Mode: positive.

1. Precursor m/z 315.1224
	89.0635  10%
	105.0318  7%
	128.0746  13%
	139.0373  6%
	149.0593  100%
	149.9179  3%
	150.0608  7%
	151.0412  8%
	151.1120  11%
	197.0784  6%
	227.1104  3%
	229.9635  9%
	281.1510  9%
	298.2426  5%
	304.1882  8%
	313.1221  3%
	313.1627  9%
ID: Assigned ions: 151.1120 C10H15O+, 149.0593 C9H9O2+. [M+H]+ of C18H18O5; best candidate, uncertain: Diethylene glycol dibenzoate, O=C(OCCOCCOC(=O)c1ccccc1)c1ccccc1. Eluted at 2.3 min.
Candidates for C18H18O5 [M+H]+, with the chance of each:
Diethylene glycol dibenzoate, O=C(OCCOCCOC(=O)c1ccccc1)c1ccccc1, p=0.56
none of these, p=0.44

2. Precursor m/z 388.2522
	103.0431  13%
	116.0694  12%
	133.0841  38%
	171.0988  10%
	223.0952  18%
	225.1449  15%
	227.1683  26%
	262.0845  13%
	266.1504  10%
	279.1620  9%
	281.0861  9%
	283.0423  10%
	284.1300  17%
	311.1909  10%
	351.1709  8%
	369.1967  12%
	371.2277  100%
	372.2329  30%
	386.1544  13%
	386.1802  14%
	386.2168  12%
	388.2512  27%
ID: Ion formula C16H38NO9+; adduct and structure open. This scan alone may not settle the call. Eluted at 2.3 min.

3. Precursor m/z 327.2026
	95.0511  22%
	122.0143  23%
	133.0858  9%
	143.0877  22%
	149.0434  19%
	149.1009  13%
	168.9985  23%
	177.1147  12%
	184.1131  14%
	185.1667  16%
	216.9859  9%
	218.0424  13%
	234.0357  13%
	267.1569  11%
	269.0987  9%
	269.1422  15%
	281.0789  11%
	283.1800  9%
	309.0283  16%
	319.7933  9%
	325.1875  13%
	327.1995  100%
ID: Ion formula probably C14H31O8+. This scan alone may not settle the call. Eluted at 2.2 min.

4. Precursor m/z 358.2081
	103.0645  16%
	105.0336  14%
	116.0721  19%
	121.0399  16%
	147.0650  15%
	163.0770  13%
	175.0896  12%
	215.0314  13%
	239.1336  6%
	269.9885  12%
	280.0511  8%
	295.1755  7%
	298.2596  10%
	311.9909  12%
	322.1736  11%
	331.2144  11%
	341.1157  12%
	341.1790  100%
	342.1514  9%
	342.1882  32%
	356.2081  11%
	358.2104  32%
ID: Ion formula C15H28N5O5+; adduct and structure open. This scan alone may not settle the call. Eluted at 2.4 min.

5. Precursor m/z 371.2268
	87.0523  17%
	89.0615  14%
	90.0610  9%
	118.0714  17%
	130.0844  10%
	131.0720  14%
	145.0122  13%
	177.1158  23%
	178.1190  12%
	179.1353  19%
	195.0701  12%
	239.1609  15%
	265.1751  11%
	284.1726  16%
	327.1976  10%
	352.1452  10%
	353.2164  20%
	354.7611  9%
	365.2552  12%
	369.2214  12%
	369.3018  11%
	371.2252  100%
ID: Ion formula C16H35O9+; adduct and structure open. This scan alone may not settle the call. Much of the strong signal is not assigned to this ion. Eluted at 2.4 min.

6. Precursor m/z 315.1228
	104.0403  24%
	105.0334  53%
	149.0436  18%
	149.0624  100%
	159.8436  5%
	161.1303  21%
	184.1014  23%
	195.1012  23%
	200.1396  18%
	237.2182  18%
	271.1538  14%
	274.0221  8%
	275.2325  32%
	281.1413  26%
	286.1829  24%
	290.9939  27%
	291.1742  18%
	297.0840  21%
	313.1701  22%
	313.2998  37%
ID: Peaks explained: 195.1012 C11H15O3+, 105.0334 C7H5O+. Ion formula probably C18H19O5+. Much of the strong signal is not assigned to this ion. Eluted at 2.4 min.

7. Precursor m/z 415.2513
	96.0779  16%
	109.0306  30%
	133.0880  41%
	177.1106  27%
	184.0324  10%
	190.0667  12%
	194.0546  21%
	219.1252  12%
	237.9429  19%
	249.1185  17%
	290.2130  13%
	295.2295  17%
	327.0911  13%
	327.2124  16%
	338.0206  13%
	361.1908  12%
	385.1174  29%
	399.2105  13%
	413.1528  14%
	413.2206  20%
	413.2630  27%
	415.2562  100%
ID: Ion formula C18H39O10+; adduct and structure open. This scan alone may not settle the call. Much of the strong signal is not assigned to this ion. Eluted at 2.4 min.

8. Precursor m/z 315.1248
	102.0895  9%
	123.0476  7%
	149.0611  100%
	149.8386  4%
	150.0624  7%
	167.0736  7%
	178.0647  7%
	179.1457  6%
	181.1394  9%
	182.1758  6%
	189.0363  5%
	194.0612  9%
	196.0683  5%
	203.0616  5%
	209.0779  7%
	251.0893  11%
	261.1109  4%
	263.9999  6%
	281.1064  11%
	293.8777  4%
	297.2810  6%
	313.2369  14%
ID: Ion formula probably C18H19O5+. This scan alone may not settle the call. Eluted at 2.2 min.

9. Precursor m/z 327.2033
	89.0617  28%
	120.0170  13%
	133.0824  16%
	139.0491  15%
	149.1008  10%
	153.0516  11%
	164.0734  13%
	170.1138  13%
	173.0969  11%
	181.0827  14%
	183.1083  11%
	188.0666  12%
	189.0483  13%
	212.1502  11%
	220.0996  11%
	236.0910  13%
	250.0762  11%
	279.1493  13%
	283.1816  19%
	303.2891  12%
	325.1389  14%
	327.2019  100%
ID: Ion formula probably C14H31O8+. This scan alone may not settle the call. Much of the strong signal is not assigned to this ion. Eluted at 2.3 min.

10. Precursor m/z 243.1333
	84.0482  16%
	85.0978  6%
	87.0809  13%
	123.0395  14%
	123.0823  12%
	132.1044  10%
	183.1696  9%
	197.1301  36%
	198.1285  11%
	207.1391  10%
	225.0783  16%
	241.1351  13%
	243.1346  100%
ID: Fragments: 123.0395 C2H7N2O4+, 87.0809 C5H11O+. Ion formula probably C11H19N2O4+. Eluted at 2.4 min.

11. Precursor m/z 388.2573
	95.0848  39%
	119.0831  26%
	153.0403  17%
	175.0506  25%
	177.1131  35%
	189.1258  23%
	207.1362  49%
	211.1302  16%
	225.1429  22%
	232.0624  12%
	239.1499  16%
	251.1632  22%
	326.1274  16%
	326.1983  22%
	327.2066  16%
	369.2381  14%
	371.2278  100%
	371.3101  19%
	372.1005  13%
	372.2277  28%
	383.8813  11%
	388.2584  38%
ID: Ion formula probably C20H35N3NaO3+. This scan alone may not settle the call. Eluted at 2.3 min.
Candidates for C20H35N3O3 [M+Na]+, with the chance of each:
CCOC(=O)N1CCCC(N2CCC(C(=O)NC3(C)CCC3)CC2)CC1, p=0.10
C14:0 N-Acyl Histidine, CCCCCCCCCCCCCC(=O)NC(Cc1cnc[nH]1)C(=O)O, p=0.04
none of these, p=0.86

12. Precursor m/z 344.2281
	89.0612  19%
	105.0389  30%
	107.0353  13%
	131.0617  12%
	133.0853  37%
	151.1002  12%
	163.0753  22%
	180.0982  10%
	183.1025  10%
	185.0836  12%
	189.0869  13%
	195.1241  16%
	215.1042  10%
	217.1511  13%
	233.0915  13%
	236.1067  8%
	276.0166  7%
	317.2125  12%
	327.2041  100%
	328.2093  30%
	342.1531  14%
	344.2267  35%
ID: Ion formula probably C14H34NO8+. This scan alone may not settle the call. Eluted at 2.3 min.

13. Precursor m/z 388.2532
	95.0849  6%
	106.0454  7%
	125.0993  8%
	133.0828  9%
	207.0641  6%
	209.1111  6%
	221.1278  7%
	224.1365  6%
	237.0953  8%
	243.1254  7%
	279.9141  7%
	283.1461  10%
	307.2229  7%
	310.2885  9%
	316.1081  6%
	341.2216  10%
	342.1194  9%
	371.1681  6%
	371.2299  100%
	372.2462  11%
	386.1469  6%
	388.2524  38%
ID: Likely Octaethylene glycol, OCCOCCOCCOCCOCCOCCOCCOCCO (C16H34O9, [M+NH4]+). Class: Organooxygen compounds. This scan alone may not settle the call. Eluted at 2.4 min.
Candidates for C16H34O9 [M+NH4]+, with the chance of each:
Octaethylene glycol, OCCOCCOCCOCCOCCOCCOCCOCCO, p=0.85
none of these, p=0.15

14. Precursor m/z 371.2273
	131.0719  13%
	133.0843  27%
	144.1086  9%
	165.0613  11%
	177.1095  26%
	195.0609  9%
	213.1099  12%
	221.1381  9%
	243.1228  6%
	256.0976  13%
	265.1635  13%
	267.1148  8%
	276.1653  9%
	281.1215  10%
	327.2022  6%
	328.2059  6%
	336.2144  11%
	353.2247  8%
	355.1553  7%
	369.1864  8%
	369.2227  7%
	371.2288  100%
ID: Assigned ions: 327.2022 C14H31O8+, 265.1635 C12H25O6+, 221.1381 C10H21O5+. Ion formula C16H35O9+; adduct and structure open. Eluted at 2.4 min.

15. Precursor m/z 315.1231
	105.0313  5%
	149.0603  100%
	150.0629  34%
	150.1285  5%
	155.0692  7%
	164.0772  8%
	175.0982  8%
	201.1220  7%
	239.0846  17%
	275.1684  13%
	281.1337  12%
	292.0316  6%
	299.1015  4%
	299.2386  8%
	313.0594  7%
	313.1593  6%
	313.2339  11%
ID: Peaks explained: 155.0692 C8H11O3+, 149.0603 C9H9O2+. [M+H]+ of C18H18O5; best candidate, uncertain: Diethylene glycol dibenzoate, O=C(OCCOCCOC(=O)c1ccccc1)c1ccccc1. Eluted at 2.4 min.
Candidates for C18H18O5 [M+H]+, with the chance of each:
Diethylene glycol dibenzoate, O=C(OCCOCCOC(=O)c1ccccc1)c1ccccc1, p=0.56
none of these, p=0.44

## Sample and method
Sample origin: Homo sapiens
Acquired on: maXis
Preparation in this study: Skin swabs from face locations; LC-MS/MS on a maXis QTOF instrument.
Time: day 1, 0 hours after first use
Material: facial skin swab
Treatment: Colgate facial cleanser
Data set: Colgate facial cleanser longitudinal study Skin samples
